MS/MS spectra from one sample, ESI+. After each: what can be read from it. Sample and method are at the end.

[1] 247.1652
165.1129 5 "C8H13N4+", 148.0863 6 "C8H10N3+", 124.0866 100 "C6H10N3+"
What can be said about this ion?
Tentative composition C12H19N6+. (p = 0.74). Eluted at 26.3 min. Collision energy 35.

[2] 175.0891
175.0893 10 "C7H15N2OS+ precursor", 139.8469 5, 130.0316 100 "C5H8NOS+", 129.0990 5, 104.9693 5, 88.9972 5, 88.0218 88 "C3H6NS+", 86.0128 4, 86.0062 9 "C3H4NS+", 51.9073 4
What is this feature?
Tentatively N,N-dimethylmorpholine-4-carbothioamide, CN(C)C(=S)N1CCOCC1 (C7H14N2OS, [M+H]+). (p = 0.58). Eluted at 26.3 min. Collision energy 35.
Ranked candidates for C7H14N2OS [M+H]+: N,N-dimethylmorpholine-4-carbothioamide, CN(C)C(=S)N1CCOCC1 0.58; not listed 0.42

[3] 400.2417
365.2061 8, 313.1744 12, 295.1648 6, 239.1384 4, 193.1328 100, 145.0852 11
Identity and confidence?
Formula candidates: C19H34N3O6+ (83% of fragment height). If right, neutral C19H33N3O6, [M+H]+. Under C19H34N3O6+: main product ions: 365.2061 C19H29N2O5+, 313.1744 C15H25N2O5+, 295.1648 C15H23N2O4+, 239.1384 C12H19N2O3+, 193.1328 C11H17N2O+, 145.0852 C7H13O3+. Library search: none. Eluted at 26.4 min. Collision energy 35.

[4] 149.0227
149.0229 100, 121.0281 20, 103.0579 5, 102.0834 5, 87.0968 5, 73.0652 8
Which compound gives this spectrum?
The ion is C8H5O3+. Eluted at 26.4 min. Collision energy 35.

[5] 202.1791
202.1794 100 "C11H24NO2+ precursor", 146.1169 4 "C7H16NO2+", 123.1167 4 "C9H15+", 102.0914 37 "C5H12NO+", 62.0603 10 "C2H8NO+"
What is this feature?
[M+H]+ of C11H23NO2, probably 4-Hydroxy-1-(2-hydroxyethyl)-2,2,6,6-tetramethylpiperidine, CC1(C)CC(O)CC(C)(C)N1CCO. Likely class: Piperidines. (p = 0.78). Eluted at 26.4 min. Collision energy 35.
Ranked candidates for C11H23NO2 [M+H]+: 4-Hydroxy-1-(2-hydroxyethyl)-2,2,6,6-tetramethylpiperidine, CC1(C)CC(O)CC(C)(C)N1CCO 0.78; 1-(2-hydroxyethyl)-2,2,5,6-tetramethylpiperidin-4-ol, CC1C(O)CC(C)(C)N(CCO)C1C 0.04; 1-(2-hydroxyethyl)-2,2,5,5-tetramethylpiperidin-4-ol, CC1(C)CN(CCO)C(C)(C)CC1O 0.04; not listed 0.14

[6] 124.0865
124.0866 100 "C6H10N3+ precursor", 83.0606 6 "C4H7N2+", 50.0284 2
Which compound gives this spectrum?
The ion is C6H10N3+. Likely class: Diazines. A better scan would help confirm this. (p = 0.98). Eluted at 26.4 min. Collision energy 35.

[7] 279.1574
223.0755 3, 149.0228 100 "C8H5O3+"
Best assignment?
Tentatively Dibutyl phthalate, CCCCOC(=O)c1ccccc1C(=O)OCCCC or a related isomer (C16H22O4, [M+H]+). Likely class: Benzene and substituted derivatives. (p = 0.66). Eluted at 26.4 min. Collision energy 35.
Ranked candidates for C16H22O4 [M+H]+: Dibutyl phthalate, CCCCOC(=O)c1ccccc1C(=O)OCCCC 0.66; Diisobutyl phthalate, CC(C)COC(=O)c1ccccc1C(=O)OCC(C)C 0.06; not listed 0.28

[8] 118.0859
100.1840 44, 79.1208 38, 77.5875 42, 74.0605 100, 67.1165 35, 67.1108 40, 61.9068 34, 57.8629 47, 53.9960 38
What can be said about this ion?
The ion is C5H12NO2+. Much of the strong signal is not assigned to this ion. Eluted at 26.5 min. Collision energy 35.

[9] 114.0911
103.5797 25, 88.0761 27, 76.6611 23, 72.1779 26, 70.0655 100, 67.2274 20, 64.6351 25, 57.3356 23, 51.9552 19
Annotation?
Likely formula C6H11NO ([M+H]+, ion C6H12NO+). Much of the strong signal is not assigned to this ion. Eluted at 26.5 min. Collision energy 35.

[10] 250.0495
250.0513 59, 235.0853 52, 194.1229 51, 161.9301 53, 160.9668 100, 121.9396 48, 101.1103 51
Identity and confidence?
The ion is C7H17KNO4S+. This ion alone may not settle the call. Much of the strong signal is not assigned to this ion. Eluted at 26.6 min. Collision energy 35.

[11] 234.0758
234.0749 33 "C7H17NNaO4S+ precursor", 217.1070 8, 173.0804 10, 163.0033 7 "C3H8NaO4S+", 155.0698 6, 144.9924 100 "C3H6NaO3S+", 112.0732 16 "C4H11NNaO+"
Identity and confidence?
Tentatively C[N+](C)(CCO)CCCS(=O)(=O)[O-] (C7H17NO4S, [M+Na]+). (p = 0.59). Eluted at 26.6 min. Collision energy 35.
Ranked candidates for C7H17NO4S [M+Na]+: C[N+](C)(CCO)CCCS(=O)(=O)[O-] 0.59; not listed 0.41

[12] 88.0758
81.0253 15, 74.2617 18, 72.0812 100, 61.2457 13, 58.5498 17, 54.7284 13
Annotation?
Tentative composition C4H10NO+. Eluted at 26.6 min. Collision energy 35.

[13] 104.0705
104.0706 97 "C4H10NO2+ precursor", 86.0602 100 "C4H8NO+", 70.9605 5, 58.0659 6 "C3H8N+", 57.0341 18 "C3H5O+"
Best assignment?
Tentatively 3-aminoisobutanoic acid, CC(CN)C(=O)O (C4H9NO2, [M+H]+). (p = 0.62). Eluted at 26.7 min. Collision energy 35.
Ranked candidates for C4H9NO2 [M+H]+: 3-aminoisobutanoic acid, CC(CN)C(=O)O 0.62; not listed 0.38

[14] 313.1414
193.1334 6, 149.0228 49 "C8H5O3+", 91.0544 100 "C7H7+"
Annotation?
[M+H]+ of C19H20O4; probably Benzyl butyl phthalate, CCCCOC(=O)c1ccccc1C(=O)OCc1ccccc1 or a near isomer. (p = 0.86). Eluted at 26.7 min. Collision energy 35.
Ranked candidates for C19H20O4 [M+H]+: Benzyl butyl phthalate, CCCCOC(=O)c1ccccc1C(=O)OCc1ccccc1 0.86; not listed 0.14

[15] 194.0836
194.0837 100 "C7H16NO3S+ precursor", 166.0878 2, 148.1113 3, 147.0798 45, 141.0211 5, 123.0106 28 "C3H7O3S+", 72.0812 52 "C4H10N+", 71.0733 3
What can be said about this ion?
Likely formula C7H17NO4S ([M+H-H2O]+, ion C7H16NO3S+). A better scan would help confirm this. (p = 0.71). Eluted at 26.7 min. Collision energy 35.
Ranked candidates for C7H17NO4S [M+H-H2O]+: 3-[2-hydroxypropyl(methyl)amino]propane-1-sulfonic acid, CC(O)CN(C)CCCS(=O)(=O)O 0.32; not listed 0.68

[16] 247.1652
165.1130 5 "C8H13N4+", 148.0865 5 "C8H10N3+", 124.0867 100 "C6H10N3+"
Which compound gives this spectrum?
Tentative composition C12H19N6+. (p = 0.74). Eluted at 26.7 min. Collision energy 35.

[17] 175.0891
175.0893 8 "C7H15N2OS+ precursor", 130.0317 100 "C5H8NOS+", 121.9360 5, 88.0217 88 "C3H6NS+", 53.9937 3
Which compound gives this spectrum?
Tentatively N,N-dimethylmorpholine-4-carbothioamide, CN(C)C(=S)N1CCOCC1 (C7H14N2OS, [M+H]+). A better scan would help confirm this. (p = 0.55). Eluted at 26.7 min. Collision energy 35.
Ranked candidates for C7H14N2OS [M+H]+: N,N-dimethylmorpholine-4-carbothioamide, CN(C)C(=S)N1CCOCC1 0.55; not listed 0.45

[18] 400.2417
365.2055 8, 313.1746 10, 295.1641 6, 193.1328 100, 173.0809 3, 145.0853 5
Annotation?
Formula candidates: C19H34N3O6+ (79% of fragment height). If right, neutral C19H33N3O6, [M+H]+. Under C19H34N3O6+: fragment formulas: 365.2055 C19H29N2O5+, 313.1746 C15H25N2O5+, 295.1641 C15H23N2O4+, 193.1328 C11H17N2O+, 145.0853 C7H13O3+. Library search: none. Eluted at 26.8 min. Collision energy 35.

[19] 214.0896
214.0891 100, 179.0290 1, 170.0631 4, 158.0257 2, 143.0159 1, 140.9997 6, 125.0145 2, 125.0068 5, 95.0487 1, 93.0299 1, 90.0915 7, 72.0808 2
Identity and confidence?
Tentative composition C7H18NO4S+. The selected precursor is its M+2 isotope peak. Eluted at 26.8 min. Collision energy 35.

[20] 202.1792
202.1794 100 "C11H24NO2+ precursor", 156.1381 3 "C9H18NO+", 123.1168 3 "C9H15+", 102.0914 38 "C5H12NO+", 85.0651 3 "C5H9O+", 73.9236 2, 62.0606 11 "C2H8NO+"
What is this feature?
[M+H]+ of C11H23NO2, probably 4-Hydroxy-1-(2-hydroxyethyl)-2,2,6,6-tetramethylpiperidine, CC1(C)CC(O)CC(C)(C)N1CCO. (p = 0.78). Eluted at 26.8 min. Collision energy 35.
Ranked candidates for C11H23NO2 [M+H]+: 4-Hydroxy-1-(2-hydroxyethyl)-2,2,6,6-tetramethylpiperidine, CC1(C)CC(O)CC(C)(C)N1CCO 0.78; 1-(2-hydroxyethyl)-2,2,5,6-tetramethylpiperidin-4-ol, CC1C(O)CC(C)(C)N(CCO)C1C 0.04; 1-(2-hydroxyethyl)-2,2,5,5-tetramethylpiperidin-4-ol, CC1(C)CN(CCO)C(C)(C)CC1O 0.04; not listed 0.14

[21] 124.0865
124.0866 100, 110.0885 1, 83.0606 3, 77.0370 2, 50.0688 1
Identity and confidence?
Tentative composition C6H10N3+. Eluted at 26.8 min. Collision energy 35.

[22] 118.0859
102.0556 48 "C4H8NO2+", 91.2855 27, 84.8446 23, 74.0605 100 "C3H8NO+", 54.0742 21
Annotation?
The ion is C5H12NO2+. (p = 1.00). Eluted at 26.9 min. Collision energy 35.

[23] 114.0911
88.0758 44 "C4H10NO+", 74.1012 20, 73.9023 20, 70.0656 100 "C4H8N+"
Annotation?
Likely formula C6H11NO ([M+H]+, ion C6H12NO+). (p = 0.72). Eluted at 27.0 min. Collision energy 35.
Ranked candidates for C6H11NO [M+H]+: 2,4,5-trimethyl-2,5-dihydro-1,3-oxazole, CC1=NC(C)OC1C 0.14; not listed 0.86

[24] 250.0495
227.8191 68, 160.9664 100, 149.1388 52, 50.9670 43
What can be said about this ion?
Reads as inorganic or metal-containing ion. (p = 0.65). Eluted at 27.0 min. Collision energy 35.

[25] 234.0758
234.0751 34 "C7H17NNaO4S+ precursor", 217.1063 8, 173.0802 6, 163.0034 4 "C3H8NaO4S+", 155.0702 3, 144.9925 100 "C3H6NaO3S+", 112.0731 16 "C4H11NNaO+"
Annotation?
Tentatively C[N+](C)(CCO)CCCS(=O)(=O)[O-] (C7H17NO4S, [M+Na]+). Likely class: Organic sulfonic acids and derivatives. (p = 0.59). Eluted at 27.0 min. Collision energy 35.
Ranked candidates for C7H17NO4S [M+Na]+: C[N+](C)(CCO)CCCS(=O)(=O)[O-] 0.59; not listed 0.41

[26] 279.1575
223.0763 3, 149.0228 100 "C8H5O3+"
Identity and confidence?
Likely formula C16H22O4 ([M+H]+, ion C16H23O4+). (p = 0.90). Eluted at 27.0 min. Collision energy 35.
Ranked candidates for C16H22O4 [M+H]+: Dibutyl phthalate, CCCCOC(=O)c1ccccc1C(=O)OCCCC 0.30; Diisobutyl phthalate, CC(C)COC(=O)c1ccccc1C(=O)OCC(C)C 0.11; Octyl hydrogen phthalate, CCCCCCCCOC(=O)c1ccccc1C(=O)O 0.07; not listed 0.52

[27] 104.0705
104.0706 87 "C4H10NO2+ precursor", 86.0603 100 "C4H8NO+", 86.0376 5, 69.0113 5, 58.0656 12 "C3H8N+", 57.0341 17 "C3H5O+"
What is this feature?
Tentatively 3-aminoisobutanoic acid, CC(CN)C(=O)O (C4H9NO2, [M+H]+). (p = 0.62). Eluted at 27.1 min. Collision energy 35.
Ranked candidates for C4H9NO2 [M+H]+: 3-aminoisobutanoic acid, CC(CN)C(=O)O 0.62; not listed 0.38

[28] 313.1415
193.1328 7, 149.0228 48 "C8H5O3+", 91.0544 100 "C7H7+"
What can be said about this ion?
[M+H]+ of C19H20O4; probably Benzyl butyl phthalate, CCCCOC(=O)c1ccccc1C(=O)OCc1ccccc1 or a near isomer. Likely class: Benzene and substituted derivatives. (p = 0.86). Eluted at 27.1 min. Collision energy 35.
Ranked candidates for C19H20O4 [M+H]+: Benzyl butyl phthalate, CCCCOC(=O)c1ccccc1C(=O)OCc1ccccc1 0.86; not listed 0.14

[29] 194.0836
194.0839 100 "C7H16NO3S+ precursor", 179.7813 2, 155.0317 2, 148.1120 3, 147.0799 43, 141.0210 9, 136.9942 2, 135.1167 4, 123.0108 30 "C3H7O3S+", 96.0363 2, 72.0812 56 "C4H10N+", 71.0730 2
Annotation?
Likely formula C7H17NO4S ([M+H-H2O]+, ion C7H16NO3S+). A better scan would help confirm this. (p = 0.71). Eluted at 27.1 min. Collision energy 35.
Ranked candidates for C7H17NO4S [M+H-H2O]+: 3-[2-hydroxypropyl(methyl)amino]propane-1-sulfonic acid, CC(O)CN(C)CCCS(=O)(=O)O 0.32; not listed 0.68

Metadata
Species: Mus musculus
Mass spectrometer: Thermo Q Exactive Orbitrap
Preparation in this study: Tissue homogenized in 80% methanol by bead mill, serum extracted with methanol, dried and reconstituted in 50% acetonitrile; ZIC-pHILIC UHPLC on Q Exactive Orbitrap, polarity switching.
Genotype: wild type dam
Time: embryonic day 12
Material: fetal brain
Treatment: 13C-glucose infusion of dam for 3 hours
Health: normal pregnancy (euglycemic)
Project: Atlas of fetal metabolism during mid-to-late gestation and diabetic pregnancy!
